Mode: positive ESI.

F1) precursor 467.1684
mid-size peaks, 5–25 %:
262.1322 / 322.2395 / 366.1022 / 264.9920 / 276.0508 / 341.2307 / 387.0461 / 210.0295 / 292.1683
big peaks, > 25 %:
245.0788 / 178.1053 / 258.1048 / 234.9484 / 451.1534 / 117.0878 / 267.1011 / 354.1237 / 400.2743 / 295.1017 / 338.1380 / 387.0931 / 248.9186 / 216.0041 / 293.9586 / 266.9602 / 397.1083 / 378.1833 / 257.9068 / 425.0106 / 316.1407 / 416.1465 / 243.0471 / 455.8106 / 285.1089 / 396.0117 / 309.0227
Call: Best ion formula, uncertain: C24H28NaO8+. Some main peaks are unassigned, so the spectrum may be mixed. RT 4.8 min.

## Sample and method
MS platform: maXis
Method: C18 reversed-phase, positive mode, maXis
Run type: blank
Project: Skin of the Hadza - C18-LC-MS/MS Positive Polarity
Tags: food, honey, plants, environment
